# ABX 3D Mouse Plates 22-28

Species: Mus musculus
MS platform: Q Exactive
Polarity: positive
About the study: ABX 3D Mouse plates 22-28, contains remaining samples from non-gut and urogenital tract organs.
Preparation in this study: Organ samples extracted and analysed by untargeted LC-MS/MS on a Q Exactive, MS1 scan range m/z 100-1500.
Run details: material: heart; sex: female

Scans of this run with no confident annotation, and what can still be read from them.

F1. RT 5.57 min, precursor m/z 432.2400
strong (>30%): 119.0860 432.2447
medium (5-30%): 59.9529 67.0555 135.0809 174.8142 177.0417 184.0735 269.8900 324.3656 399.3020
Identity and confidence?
Tentative composition C24H34NO6+. A better scan would help confirm this. Confidence 0.88.
Assigned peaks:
119.0860: C9H11+
135.0809: C9H11O+
177.0417: C9H7NO3+•
184.0735: C9H12O4+•

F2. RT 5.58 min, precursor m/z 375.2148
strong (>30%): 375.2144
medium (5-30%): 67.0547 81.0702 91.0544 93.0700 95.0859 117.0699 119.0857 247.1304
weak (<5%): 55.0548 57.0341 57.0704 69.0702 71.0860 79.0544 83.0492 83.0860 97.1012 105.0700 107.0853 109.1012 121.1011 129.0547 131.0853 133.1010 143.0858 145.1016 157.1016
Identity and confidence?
[M+Na]+ of C20H32O5; best candidate, uncertain: Thromboxane A2, CCCCCC(O)C=CC1OC2CC(O2)C1CC=CCCCC(=O)O. A better scan would help confirm this. Confidence 0.52.
Structure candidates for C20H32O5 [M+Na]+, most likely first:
Thromboxane A2, CCCCCC(O)C=CC1OC2CC(O2)C1CC=CCCCC(=O)O: 52%
other: 48%
Assigned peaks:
55.0548: C4H7+
57.0341: C3H5O+
57.0704: C4H9+
67.0547: C5H7+
69.0702: C5H9+
71.0860: C5H11+
79.0544: C6H7+
81.0702: C6H9+
83.0492: C5H7O+
83.0860: C6H11+
91.0544: C7H7+
93.0700: C7H9+
95.0859: C7H11+
97.1012: C7H13+
105.0700: C8H9+
107.0853: C8H11+
109.1012: C8H13+
117.0699: C9H9+
119.0857: C9H11+
121.1011: C9H13+
129.0547: C6H9O3+
131.0853: C10H11+
133.1010: C10H13+
143.0858: C11H11+
145.1016: C11H13+
157.1016: C12H13+
247.1304: C13H20NaO3+
375.2144: C20H32NaO5+ precursor

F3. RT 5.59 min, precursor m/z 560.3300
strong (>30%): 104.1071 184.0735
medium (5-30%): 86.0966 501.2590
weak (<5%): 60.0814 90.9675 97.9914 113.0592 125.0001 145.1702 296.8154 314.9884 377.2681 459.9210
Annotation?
Likely the lipid LPC 18:1;O (C26H52NO8P, [M+Na]+). Another ion of the same compound would help confirm this. Confidence 0.80.
Assigned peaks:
86.0966: C5H12N+
104.1071: C5H14NO+
501.2590: C23H43NaO8P+

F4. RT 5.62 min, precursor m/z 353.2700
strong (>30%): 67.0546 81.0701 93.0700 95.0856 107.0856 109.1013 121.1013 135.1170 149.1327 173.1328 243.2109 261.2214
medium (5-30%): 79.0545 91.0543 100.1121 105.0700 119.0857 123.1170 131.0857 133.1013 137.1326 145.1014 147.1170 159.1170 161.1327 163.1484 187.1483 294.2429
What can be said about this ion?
A weak lead: MG 18:3, C21H36O4, [M+H]+. Confidence 0.57.
Assigned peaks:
67.0546: C5H7+
79.0545: C6H7+
81.0701: C6H9+
91.0543: C7H7+
93.0700: C7H9+
95.0856: C7H11+
105.0700: C8H9+
107.0856: C8H11+
109.1013: C8H13+
119.0857: C9H11+
121.1013: C9H13+
123.1170: C9H15+
131.0857: C10H11+
133.1013: C10H13+
135.1170: C10H15+
137.1326: C10H17+
145.1014: C11H13+
147.1170: C11H15+
149.1327: C11H17+
159.1170: C12H15+
161.1327: C12H17+
163.1484: C12H19+
173.1328: C13H17+
187.1483: C14H19+
243.2109: C18H27+
261.2214: C18H29O+

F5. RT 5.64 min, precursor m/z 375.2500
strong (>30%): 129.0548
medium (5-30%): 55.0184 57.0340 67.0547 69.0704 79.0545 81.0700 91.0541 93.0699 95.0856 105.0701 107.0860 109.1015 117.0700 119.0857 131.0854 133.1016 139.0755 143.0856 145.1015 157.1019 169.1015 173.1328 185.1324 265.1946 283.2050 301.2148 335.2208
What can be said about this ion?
Tentative composition C21H36NaO4+. Another ion of the same compound would help confirm this. Confidence 0.77.
Assigned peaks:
55.0184: C3H3O+
57.0340: C3H5O+
67.0547: C5H7+
69.0704: C5H9+
79.0545: C6H7+
81.0700: C6H9+
91.0541: C7H7+
93.0699: C7H9+
95.0856: C7H11+
105.0701: C8H9+
107.0860: C8H11+
109.1015: C8H13+
117.0700: C9H9+
119.0857: C9H11+
129.0548: C6H9O3+
131.0854: C10H11+
133.1016: C10H13+
139.0755: C8H11O2+
143.0856: C11H11+
145.1015: C11H13+
157.1019: C12H13+
169.1015: C13H13+
173.1328: C13H17+
185.1324: C14H17+
265.1946: C20H25+
283.2050: C20H27O+
301.2148: C18H30NaO2+

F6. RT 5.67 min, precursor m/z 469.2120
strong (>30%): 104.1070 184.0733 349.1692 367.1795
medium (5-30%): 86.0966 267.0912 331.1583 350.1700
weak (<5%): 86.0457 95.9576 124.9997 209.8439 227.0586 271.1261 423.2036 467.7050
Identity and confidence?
Low-mass fragments fit 104.1070 C5H14NO+, 86.0966 C5H12N+. Commonly read as 104.1070 (choline), though other structures fit.

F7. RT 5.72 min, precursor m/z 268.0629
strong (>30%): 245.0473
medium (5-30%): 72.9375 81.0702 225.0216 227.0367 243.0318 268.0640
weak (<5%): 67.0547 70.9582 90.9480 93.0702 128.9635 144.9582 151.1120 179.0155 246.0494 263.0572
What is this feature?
Probably not a sample metabolite as such: iron adduct ion, FeC11H18NO3+. Confidence 0.57.

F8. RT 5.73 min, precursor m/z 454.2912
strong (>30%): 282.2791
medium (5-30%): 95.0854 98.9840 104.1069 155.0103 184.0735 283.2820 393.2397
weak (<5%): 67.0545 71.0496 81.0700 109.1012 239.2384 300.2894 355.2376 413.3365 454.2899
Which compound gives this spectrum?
Likely the lipid LPE 16:0 (C21H44NO7P, [M+H]+). Confidence 0.81.
Assigned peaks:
95.0854: C7H11+
98.9840: H4O4P+
104.1069: C5H14NO+
155.0103: C3H8O5P+
184.0735: C5H15NO4P+
282.2791: C18H36NO+
300.2894: C18H38NO2+
393.2397: C19H38O6P+
454.2899: C21H45NO7P+ precursor

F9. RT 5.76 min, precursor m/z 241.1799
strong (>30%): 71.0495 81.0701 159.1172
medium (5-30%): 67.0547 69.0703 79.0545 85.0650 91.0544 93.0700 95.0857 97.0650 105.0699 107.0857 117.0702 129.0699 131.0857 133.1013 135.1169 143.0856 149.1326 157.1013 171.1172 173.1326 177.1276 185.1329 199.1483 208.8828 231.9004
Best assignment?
Likely formula C14H24O3 ([M+H]+, ion C14H25O3+). Confidence 0.84.
Structure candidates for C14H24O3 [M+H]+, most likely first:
methyl 12-methoxydodeca-9,11-dienoate, COC=CC=CCCCCCCCC(=O)OC: 21%
other: 79%
Assigned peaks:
67.0547: C5H7+
69.0703: C5H9+
71.0495: C4H7O+
79.0545: C6H7+
81.0701: C6H9+
85.0650: C5H9O+
91.0544: C7H7+
93.0700: C7H9+
95.0857: C7H11+
97.0650: C6H9O+
105.0699: C8H9+
107.0857: C8H11+
117.0702: C9H9+
129.0699: C10H9+
131.0857: C10H11+
135.1169: C10H15+
143.0856: C11H11+
149.1326: C11H17+
157.1013: C12H13+
159.1172: C12H15+
171.1172: C13H15+
173.1326: C13H17+
177.1276: C12H17O+

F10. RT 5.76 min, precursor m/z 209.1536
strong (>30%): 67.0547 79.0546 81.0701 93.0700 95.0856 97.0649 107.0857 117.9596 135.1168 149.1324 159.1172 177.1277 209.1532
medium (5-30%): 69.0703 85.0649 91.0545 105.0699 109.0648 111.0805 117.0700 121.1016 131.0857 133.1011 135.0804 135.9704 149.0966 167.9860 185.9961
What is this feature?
The ion is C13H21O2+. A better scan would help confirm this. Confidence 0.98.
Assigned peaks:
67.0547: C5H7+
69.0703: C5H9+
79.0546: C6H7+
81.0701: C6H9+
85.0649: C5H9O+
91.0545: C7H7+
93.0700: C7H9+
95.0856: C7H11+
97.0649: C6H9O+
105.0699: C8H9+
107.0857: C8H11+
109.0648: C7H9O+
111.0805: C7H11O+
121.1016: C9H13+
131.0857: C10H11+
133.1011: C10H13+
135.0804: C9H11O+
135.1168: C10H15+
149.0966: C10H13O+
149.1324: C11H17+
159.1172: C12H15+
177.1277: C12H17O+
209.1532: C13H21O2+ precursor

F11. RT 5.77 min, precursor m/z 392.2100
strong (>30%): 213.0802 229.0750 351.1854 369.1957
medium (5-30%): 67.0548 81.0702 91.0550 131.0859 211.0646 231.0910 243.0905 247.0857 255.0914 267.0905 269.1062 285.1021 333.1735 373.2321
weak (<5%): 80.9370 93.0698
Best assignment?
Low-mass fragments fit 131.0859 C10H11+, 91.0550 C7H7+, 81.0702 C6H9+, 67.0548 C5H7+.

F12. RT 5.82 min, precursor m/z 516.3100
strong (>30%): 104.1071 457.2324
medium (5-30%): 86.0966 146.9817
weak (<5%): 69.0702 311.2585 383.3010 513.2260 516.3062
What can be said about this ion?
Low-mass fragments fit 104.1071 C5H14NO+, 86.0966 C5H12N+. Commonly read as 104.1071 (choline), 86.0966 (leucine or isoleucine immonium), though other structures fit.

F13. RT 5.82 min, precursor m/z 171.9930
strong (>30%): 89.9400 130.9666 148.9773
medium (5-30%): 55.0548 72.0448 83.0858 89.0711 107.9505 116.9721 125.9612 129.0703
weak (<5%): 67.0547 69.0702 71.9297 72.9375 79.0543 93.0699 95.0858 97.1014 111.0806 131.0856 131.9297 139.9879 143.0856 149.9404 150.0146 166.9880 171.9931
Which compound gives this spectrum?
Likely inorganic or metal-containing ion. Confidence 0.80.

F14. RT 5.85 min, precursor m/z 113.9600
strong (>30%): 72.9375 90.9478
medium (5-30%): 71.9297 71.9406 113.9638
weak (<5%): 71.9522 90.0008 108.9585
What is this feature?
Likely inorganic or metal-containing ion. Confidence 0.80.

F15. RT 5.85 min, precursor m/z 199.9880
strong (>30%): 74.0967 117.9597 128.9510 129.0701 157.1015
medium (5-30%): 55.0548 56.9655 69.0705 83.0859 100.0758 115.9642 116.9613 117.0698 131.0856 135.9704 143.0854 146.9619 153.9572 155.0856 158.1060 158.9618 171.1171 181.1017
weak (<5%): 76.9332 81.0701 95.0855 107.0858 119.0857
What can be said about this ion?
Likely inorganic or metal-containing ion. A better scan would help confirm this. Confidence 0.78.

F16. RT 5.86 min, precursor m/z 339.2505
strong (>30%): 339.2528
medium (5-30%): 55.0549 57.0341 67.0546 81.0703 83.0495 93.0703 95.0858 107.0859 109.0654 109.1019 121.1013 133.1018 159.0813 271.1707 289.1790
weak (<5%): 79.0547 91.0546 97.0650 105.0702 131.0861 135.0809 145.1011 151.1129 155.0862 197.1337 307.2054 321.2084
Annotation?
Tentative composition C20H35O4+. Confidence 0.80.
Assigned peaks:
55.0549: C4H7+
57.0341: C3H5O+
67.0546: C5H7+
79.0547: C6H7+
81.0703: C6H9+
83.0495: C5H7O+
91.0546: C7H7+
93.0703: C7H9+
95.0858: C7H11+
97.0650: C6H9O+
105.0702: C8H9+
107.0859: C8H11+
109.0654: C7H9O+
109.1019: C8H13+
121.1013: C9H13+
131.0861: C10H11+
133.1018: C10H13+
135.0809: C9H11O+
145.1011: C11H13+
151.1129: C10H15O+
155.0862: C12H11+
159.0813: C11H11O+
339.2528: C20H35O4+ precursor

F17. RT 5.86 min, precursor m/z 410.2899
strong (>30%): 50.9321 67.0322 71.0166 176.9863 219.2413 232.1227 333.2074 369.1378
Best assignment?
The ion is C23H40NO5+. Some main peaks are unassigned, so the spectrum may be mixed.

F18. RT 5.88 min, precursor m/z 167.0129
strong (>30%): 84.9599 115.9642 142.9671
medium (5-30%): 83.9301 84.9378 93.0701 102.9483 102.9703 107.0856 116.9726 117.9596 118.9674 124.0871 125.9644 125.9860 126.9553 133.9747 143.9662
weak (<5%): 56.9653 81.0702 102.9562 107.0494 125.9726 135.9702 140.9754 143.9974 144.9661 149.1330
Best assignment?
Likely inorganic or metal-containing ion. Confidence 0.80.

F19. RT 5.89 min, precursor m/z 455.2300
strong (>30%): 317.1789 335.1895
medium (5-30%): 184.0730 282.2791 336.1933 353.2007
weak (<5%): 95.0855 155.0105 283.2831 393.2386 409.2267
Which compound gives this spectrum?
Formula candidates: C22H36N2O6P+ (91% of fragment height).
